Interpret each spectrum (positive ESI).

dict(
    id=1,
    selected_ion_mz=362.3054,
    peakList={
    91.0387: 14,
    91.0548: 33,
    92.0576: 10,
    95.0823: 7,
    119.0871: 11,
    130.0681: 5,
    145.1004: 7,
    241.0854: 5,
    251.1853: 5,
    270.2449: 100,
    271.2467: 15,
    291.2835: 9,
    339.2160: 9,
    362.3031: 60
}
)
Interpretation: Candidate ion formulas, none certain: C23H40NO2+ (40% of fragment height). If right, neutral C23H39NO2, [M+H]+. Under C23H40NO2+: peaks explained: 270.2449 C16H32NO2+, 119.0871 C9H11+, 91.0548 C7H7+. Observed at 288 s.

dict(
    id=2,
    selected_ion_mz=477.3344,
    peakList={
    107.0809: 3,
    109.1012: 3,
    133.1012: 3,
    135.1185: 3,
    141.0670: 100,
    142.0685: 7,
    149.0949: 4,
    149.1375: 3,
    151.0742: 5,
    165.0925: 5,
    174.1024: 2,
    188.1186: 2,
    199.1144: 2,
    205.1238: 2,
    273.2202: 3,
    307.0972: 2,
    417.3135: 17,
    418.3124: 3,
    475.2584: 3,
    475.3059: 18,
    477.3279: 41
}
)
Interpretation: Best ion formula, uncertain: C27H45N2O5+. This scan alone may not settle the call. Estimated probability 0.78. Observed at 325 s.
Peak assignments: 141.0670 = C6H9N2O2+; 165.0925 = C10H13O2+; 417.3135 = C25H41N2O3+ loss of C2H4O2

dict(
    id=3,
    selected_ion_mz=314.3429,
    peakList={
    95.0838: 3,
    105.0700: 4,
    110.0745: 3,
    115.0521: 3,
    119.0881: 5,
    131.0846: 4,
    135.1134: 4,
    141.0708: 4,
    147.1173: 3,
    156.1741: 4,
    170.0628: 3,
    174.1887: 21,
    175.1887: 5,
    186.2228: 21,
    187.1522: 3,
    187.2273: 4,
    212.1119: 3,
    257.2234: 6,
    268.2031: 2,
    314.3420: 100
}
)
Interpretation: Best ion formula, uncertain: C20H44NO+. This scan alone may not settle the call. Observed at 310 s.

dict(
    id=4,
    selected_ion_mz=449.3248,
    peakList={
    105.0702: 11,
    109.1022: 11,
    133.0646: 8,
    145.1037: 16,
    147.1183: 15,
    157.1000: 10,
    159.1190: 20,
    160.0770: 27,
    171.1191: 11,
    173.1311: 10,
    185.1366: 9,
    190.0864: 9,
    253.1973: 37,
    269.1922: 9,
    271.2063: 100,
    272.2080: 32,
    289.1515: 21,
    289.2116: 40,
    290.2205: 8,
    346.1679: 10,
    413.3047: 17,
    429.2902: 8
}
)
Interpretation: Best ion formula, uncertain: C27H45O5+. Some main peaks are unassigned, so the spectrum may be mixed. Observed at 310 s.

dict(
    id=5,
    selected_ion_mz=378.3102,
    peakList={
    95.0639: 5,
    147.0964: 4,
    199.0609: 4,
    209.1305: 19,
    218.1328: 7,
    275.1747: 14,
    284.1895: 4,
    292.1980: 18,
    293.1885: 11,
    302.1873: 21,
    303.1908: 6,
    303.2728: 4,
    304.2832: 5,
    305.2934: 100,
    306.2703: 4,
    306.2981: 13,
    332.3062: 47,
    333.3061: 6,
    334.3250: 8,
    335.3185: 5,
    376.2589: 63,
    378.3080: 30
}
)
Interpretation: Best ion formula, uncertain: C22H40N3O2+. Observed at 316 s.

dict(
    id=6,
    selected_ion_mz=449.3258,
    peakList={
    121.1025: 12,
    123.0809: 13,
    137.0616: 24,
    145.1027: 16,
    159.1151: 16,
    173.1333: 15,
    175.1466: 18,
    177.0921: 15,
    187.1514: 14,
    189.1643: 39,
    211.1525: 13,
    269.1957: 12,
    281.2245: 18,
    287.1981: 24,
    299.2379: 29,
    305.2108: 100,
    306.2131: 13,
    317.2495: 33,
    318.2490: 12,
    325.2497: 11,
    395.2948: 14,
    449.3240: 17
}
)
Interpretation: The ion is C27H45O5+. This scan alone may not settle the call. Observed at 336 s.

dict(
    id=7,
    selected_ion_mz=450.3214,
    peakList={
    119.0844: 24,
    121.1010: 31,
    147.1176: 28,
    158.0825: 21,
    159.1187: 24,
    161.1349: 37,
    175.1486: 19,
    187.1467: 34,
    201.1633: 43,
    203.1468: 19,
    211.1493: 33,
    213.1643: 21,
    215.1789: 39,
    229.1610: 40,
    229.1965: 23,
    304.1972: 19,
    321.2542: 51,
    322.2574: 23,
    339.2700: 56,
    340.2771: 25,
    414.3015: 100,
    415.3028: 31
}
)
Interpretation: Tentatively Glycoursodeoxycholic acid, CC(CCC(=O)NCC(=O)O)C1CCC2C3C(O)CC4CC(O)CCC4(C)C3CCC12C (C26H43NO5, [M+H]+). Likely class: Steroids and steroid derivatives. Estimated probability 0.65. Observed at 301 s.
Chance of each structure for C26H43NO5 [M+H]+: 0.65 Glycoursodeoxycholic acid, CC(CCC(=O)NCC(=O)O)C1CCC2C3C(O)CC4CC(O)CCC4(C)C3CCC12C; 0.03 glycodeoxycholic acid, CC(CCC(=O)NCC(=O)O)C1CCC2C3CCC4CC(O)CCC4(C)C3CC(O)C12C; 0.32 other
Peak assignments: 121.1010 = C9H13+; 147.1176 = C11H15+; 158.0825 = C7H12NO3+; 159.1187 = C12H15+; 175.1486 = C13H19+; 211.1493 = C16H19+; 213.1643 = C16H21+; 229.1610 = C16H21O+; 229.1965 = C17H25+; 339.2700 = C24H35O+; 340.2771 = C24H36O+•; 414.3015 = C26H40NO3+ loss of 2 H2O

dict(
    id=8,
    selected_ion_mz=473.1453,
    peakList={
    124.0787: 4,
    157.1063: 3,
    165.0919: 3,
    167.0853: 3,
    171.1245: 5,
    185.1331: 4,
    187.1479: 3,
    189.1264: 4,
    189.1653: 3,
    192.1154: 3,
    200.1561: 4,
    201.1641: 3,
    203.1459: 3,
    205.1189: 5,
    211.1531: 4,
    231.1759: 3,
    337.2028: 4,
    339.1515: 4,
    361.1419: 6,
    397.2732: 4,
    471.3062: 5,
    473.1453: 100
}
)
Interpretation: [M+Na]+ of C22H27ClN2O6, probably N-acetylamlodipine, CCOC(=O)C1=C(COCCNC(C)=O)NC(C)=C(C(=O)OC)C1c1ccccc1Cl. Another ion of the same compound would help confirm this. Estimated probability 0.72. Observed at 301 s.
Peak assignments: 165.0919 = C10H13O2+; 167.0853 = C7H16ClO2+; 185.1331 = C14H17+; 189.1264 = C11H18NaO+; 189.1653 = C14H21+; 192.1154 = C9H19ClNO+; 200.1561 = C15H20+•; 201.1641 = C15H21+; 205.1189 = C8H17N2O4+; 231.1759 = C16H23O+; 339.1515 = C20H25ClNaO+; 473.1453 = precursor

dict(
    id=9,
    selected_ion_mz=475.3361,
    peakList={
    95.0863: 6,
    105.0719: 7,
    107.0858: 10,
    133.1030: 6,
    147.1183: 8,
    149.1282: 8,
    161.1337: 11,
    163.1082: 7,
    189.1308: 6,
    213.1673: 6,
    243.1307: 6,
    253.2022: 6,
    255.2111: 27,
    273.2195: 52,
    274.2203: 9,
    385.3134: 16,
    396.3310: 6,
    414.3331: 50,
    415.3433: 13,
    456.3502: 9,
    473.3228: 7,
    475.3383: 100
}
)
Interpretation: Fragments with one fitting formula: 163.1082 C6H15N2O3+, 161.1337 C12H17+, 149.1282 C6H17N2O2+, 147.1183 C11H15+, 133.1030 C10H13+, 107.0858 C8H11+, 95.0863 C7H11+. Observed at 295 s.

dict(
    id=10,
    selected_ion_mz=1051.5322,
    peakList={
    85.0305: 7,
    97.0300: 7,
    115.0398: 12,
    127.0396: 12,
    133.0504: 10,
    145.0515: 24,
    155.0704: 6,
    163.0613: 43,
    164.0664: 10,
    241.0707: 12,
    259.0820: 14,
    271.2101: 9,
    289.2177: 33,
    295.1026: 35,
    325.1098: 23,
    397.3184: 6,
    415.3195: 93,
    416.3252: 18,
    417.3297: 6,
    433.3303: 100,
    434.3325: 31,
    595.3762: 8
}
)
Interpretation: The ion is C50H83O23+. Observed at 311 s.

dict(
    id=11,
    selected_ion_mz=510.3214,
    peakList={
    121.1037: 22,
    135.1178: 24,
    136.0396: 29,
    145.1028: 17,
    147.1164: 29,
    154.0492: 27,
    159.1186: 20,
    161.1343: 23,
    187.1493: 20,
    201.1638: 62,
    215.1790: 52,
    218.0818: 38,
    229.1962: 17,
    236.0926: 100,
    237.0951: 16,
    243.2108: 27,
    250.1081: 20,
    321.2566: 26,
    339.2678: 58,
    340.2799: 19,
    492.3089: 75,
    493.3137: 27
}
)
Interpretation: Best ion formula, uncertain: C31H44NO5+. Estimated probability 0.70. Observed at 341 s.
Chance of each structure for C31H45NO6 [M+H-H2O]+: 0.20 CC(CCC(=O)Nc1ccc(O)c(C(=O)O)c1)C1CCC2C3CCC4CC(O)CCC4(C)C3CC(O)C12C (in silico); 0.80 other
Peak assignments: 135.1178 = C10H15+; 136.0396 = C7H6NO2+; 145.1028 = C11H13+; 159.1186 = C12H15+; 161.1343 = C12H17+; 187.1493 = C14H19+; 201.1638 = C15H21+; 218.0818 = C12H12NO3+; 229.1962 = C17H25+; 236.0926 = C12H14NO4+; 243.2108 = C18H27+; 250.1081 = C13H16NO4+; 340.2799 = C24H36O+•

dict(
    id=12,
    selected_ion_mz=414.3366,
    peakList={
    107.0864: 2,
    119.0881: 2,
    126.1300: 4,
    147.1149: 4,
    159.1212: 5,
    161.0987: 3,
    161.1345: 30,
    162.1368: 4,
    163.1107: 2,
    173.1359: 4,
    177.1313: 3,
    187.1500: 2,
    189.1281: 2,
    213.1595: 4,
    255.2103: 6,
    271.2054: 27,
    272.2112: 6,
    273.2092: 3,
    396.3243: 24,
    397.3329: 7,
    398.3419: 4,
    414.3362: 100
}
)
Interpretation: The ion is C27H44NO2+. This scan alone may not settle the call. Observed at 284 s.

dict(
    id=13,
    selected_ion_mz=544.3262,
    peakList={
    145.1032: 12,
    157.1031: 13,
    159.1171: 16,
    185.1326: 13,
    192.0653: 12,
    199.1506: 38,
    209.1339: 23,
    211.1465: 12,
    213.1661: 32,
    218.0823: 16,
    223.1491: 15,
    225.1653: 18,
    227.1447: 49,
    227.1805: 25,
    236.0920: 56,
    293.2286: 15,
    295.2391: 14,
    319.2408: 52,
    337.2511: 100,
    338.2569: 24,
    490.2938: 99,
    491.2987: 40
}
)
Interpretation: Likely formula C31H45NO7 ([M+H]+, ion C31H46NO7+). Likely class: Steroids and steroid derivatives. Estimated probability 0.97. Observed at 303 s.
Chance of each structure for C31H45NO7 [M+H]+: 0.19 CC(CCC(=O)Nc1ccc(O)c(C(=O)O)c1)C1CCC2C3C(O)CC4CC(O)CCC4(C)C3CC(O)C12C (in silico); 0.81 other
Peak assignments: 157.1031 = C12H13+; 159.1171 = C12H15+; 185.1326 = C14H17+; 192.0653 = C10H10NO3+; 199.1506 = C15H19+; 209.1339 = C16H17+; 213.1661 = C16H21+; 218.0823 = C12H12NO3+; 223.1491 = C17H19+; 225.1653 = C17H21+; 227.1447 = C16H19O+; 227.1805 = C17H23+; 236.0920 = C12H14NO4+; 293.2286 = C22H29+; 490.2938 = C28H42O7+•

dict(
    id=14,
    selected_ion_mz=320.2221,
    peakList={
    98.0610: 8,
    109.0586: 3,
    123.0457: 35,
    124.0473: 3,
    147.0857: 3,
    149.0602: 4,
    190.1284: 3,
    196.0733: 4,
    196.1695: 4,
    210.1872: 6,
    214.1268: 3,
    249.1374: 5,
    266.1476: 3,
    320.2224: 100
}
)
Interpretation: Likely formula C19H29NO3 ([M+H]+, ion C19H30NO3+). Estimated probability 0.76. Observed at 294 s.
Peak assignments: 98.0610 = C5H8NO+; 123.0457 = C7H7O2+; 149.0602 = C9H9O2+; 196.1695 = C12H22NO+; 210.1872 = C13H24NO+; 249.1374 = C14H19NO3+•; 320.2224 = precursor

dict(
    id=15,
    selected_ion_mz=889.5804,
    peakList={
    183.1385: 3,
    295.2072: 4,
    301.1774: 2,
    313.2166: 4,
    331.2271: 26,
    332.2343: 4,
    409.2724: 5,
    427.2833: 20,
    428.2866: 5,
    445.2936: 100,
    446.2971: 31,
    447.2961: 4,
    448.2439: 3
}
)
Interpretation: Best ion formula, uncertain: C54H81O10+. Estimated probability 0.77. Observed at 346 s.
Peak assignments: 295.2072 = C21H27O+; 331.2271 = C21H31O3+; 445.2936 = C34H37+

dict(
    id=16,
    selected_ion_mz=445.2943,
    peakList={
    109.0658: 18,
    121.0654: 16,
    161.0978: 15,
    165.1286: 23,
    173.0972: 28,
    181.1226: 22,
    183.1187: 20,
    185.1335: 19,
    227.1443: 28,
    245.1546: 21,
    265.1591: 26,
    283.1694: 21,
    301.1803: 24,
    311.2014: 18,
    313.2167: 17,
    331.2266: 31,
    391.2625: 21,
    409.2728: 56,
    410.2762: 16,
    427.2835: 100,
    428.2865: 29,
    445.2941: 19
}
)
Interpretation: Likely formula C27H40O5 ([M+H]+, ion C27H41O5+). Estimated probability 0.88. Observed at 345 s.
Chance of each structure for C27H40O5 [M+H]+: 0.19 CC1CCC2(OC1)OC1CC3C4CCC5=CC(O)C(O)CC5(C)C4CC(=O)C3(C)C1C2C; 0.05 CC1CCC2(OC1)OC1CC3C4CCC5CC(O)(O)CCC5(C)C4=CC(=O)C3(C)C1C2C; 0.76 other
Peak assignments: 109.0658 = C7H9O+; 121.0654 = C8H9O+; 161.0978 = C11H13O+; 165.1286 = C11H17O+; 173.0972 = C12H13O+; 181.1226 = C11H17O2+; 183.1187 = C14H15+; 185.1335 = C14H17+; 227.1443 = C16H19O+; 245.1546 = C16H21O2+; 283.1694 = C19H23O2+; 301.1803 = C19H25O3+; 311.2014 = C21H27O2+; 313.2167 = C21H29O2+; 331.2266 = C21H31O3+; 445.2941 = precursor

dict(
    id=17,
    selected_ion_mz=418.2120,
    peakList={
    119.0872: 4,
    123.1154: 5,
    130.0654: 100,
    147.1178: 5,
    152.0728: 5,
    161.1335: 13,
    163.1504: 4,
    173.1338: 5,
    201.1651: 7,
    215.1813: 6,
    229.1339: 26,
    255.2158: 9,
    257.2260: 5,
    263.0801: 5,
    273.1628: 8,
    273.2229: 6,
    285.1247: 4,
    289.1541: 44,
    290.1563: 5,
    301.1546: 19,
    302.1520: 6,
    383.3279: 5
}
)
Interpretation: Likely formula C25H27N3O3 ([M+H]+, ion C25H28N3O3+). Estimated probability 0.80. Observed at 300 s.
Peak assignments: 130.0654 = C9H8N+; 147.1178 = C11H15+; 161.1335 = C12H17+; 173.1338 = C13H17+; 201.1651 = C15H21+; 215.1813 = C16H23+; 229.1339 = C14H17N2O+; 273.1628 = C16H21N2O2+; 285.1247 = C16H17N2O3+; 301.1546 = C17H21N2O3+; 302.1520 = C16H20N3O3+

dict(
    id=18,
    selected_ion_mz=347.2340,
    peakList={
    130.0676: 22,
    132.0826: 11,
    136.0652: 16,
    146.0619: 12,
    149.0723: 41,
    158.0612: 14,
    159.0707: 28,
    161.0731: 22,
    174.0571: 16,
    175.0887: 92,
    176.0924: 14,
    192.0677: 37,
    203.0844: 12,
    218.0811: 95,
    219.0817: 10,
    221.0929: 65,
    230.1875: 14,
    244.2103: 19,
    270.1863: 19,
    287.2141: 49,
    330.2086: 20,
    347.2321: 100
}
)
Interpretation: Precursor loses NH3 to 330.2086, C2H4O2 to 287.2141. Candidate ion formulas, none certain: C20H31N2O3+ (68% of fragment height). If right, neutral C20H30N2O3, [M+H]+. Under C20H31N2O3+: main product ions: 330.2086 C20H28NO3+, 287.2141 C18H27N2O+, 270.1863 C18H24NO+, 221.0929 C11H13N2O3+, 218.0811 C12H12NO3+, 192.0677 C10H10NO3+, 175.0887 C10H11N2O+, 174.0571 C10H8NO2+, 158.0612 C10H8NO+, 149.0723 C8H9N2O+, 146.0619 C9H8NO+. Observed at 287 s.

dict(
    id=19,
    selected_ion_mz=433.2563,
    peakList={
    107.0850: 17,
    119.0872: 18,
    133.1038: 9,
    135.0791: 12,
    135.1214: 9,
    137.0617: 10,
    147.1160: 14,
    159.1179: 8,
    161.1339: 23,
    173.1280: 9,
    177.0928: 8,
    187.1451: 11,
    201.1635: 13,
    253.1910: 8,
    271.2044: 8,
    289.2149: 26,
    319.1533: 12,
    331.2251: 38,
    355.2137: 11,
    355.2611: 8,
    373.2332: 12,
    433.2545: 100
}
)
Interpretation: Precursor loses C6H10O5 to 271.2044. Fragments with one fitting formula: 161.1339 C12H17+, 159.1179 C12H15+, 119.0872 C9H11+. Observed at 341 s.

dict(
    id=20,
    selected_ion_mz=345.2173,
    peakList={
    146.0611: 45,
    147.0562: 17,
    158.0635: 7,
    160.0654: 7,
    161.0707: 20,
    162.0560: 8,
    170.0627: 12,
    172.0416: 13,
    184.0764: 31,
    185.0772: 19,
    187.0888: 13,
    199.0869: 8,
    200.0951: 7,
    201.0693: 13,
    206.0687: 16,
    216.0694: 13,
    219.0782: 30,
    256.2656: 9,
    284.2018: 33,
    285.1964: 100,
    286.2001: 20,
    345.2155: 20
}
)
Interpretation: Precursor loses C2H4O2 to 285.1964. Candidate ion formulas, none certain: C20H29N2O3+ (59% of fragment height). Observed at 293 s.

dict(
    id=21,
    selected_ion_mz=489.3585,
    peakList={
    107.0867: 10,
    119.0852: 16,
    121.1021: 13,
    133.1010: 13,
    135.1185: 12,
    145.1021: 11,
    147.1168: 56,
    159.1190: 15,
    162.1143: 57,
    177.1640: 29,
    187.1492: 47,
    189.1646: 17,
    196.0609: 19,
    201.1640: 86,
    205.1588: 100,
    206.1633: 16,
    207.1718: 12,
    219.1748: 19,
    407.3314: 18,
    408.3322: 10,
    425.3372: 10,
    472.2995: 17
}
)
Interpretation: [M+H]+ of C30H48O5; a weak lead is euscaphic acid, CC1CCC2(C(=O)O)CCC3(C)C(=CCC4C5(C)CC(O)C(O)C(C)(C)C5CCC43C)C2C1(C)O or something close to it. Likely class: Prenol lipids. Estimated probability 0.58. Observed at 342 s.
Chance of each structure for C30H48O5 [M+H]+: 0.19 euscaphic acid, CC1CCC2(C(=O)O)CCC3(C)C(=CCC4C5(C)CC(O)C(O)C(C)(C)C5CCC43C)C2C1(C)O; 0.05 CC1(C)CCC2(C(=O)O)CCC3(C)C(=CCC4C5(C)CC(O)C(O)C(C)(C)C5CCC43C)C2(O)C1; 0.04 CC1CCC2(C(=O)O)CCC3(C)C(=CCC4C5(C)CC(O)OCC(C)(C)C5CCC43C)C2C1(C)O; 0.04 CC1C(O)CC2(C(=O)O)CCC3(C)C(=CCC4C5(C)CC(O)C(O)C(C)(C)C5CCC43C)C2C1C; 0.68 other
Peak assignments: 107.0867 = C8H11+; 119.0852 = C9H11+; 121.1021 = C9H13+; 133.1010 = C10H13+; 135.1185 = C10H15+; 145.1021 = C11H13+; 147.1168 = C11H15+; 177.1640 = C13H21+; 187.1492 = C14H19+; 189.1646 = C14H21+; 201.1640 = C15H21+; 205.1588 = C14H21O+; 219.1748 = C15H23O+; 407.3314 = C29H43O+ loss of CH6O4

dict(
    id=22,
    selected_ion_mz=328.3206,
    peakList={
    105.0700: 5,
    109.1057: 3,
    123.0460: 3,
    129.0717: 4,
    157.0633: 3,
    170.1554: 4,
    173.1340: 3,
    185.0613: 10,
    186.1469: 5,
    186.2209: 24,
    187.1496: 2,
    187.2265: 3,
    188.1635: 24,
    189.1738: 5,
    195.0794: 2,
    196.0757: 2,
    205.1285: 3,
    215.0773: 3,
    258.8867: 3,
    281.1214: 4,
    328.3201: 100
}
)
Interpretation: Fragments with one fitting formula: 170.1554 C10H20NO+, 105.0700 C8H9+. Observed at 304 s.

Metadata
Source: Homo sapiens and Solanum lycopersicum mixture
Mass spectrometer: maXis
Serum percent: 0
Material: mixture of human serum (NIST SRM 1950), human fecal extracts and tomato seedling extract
Extract: 70/30 methanol/water, SPE Oasis HLB
Study: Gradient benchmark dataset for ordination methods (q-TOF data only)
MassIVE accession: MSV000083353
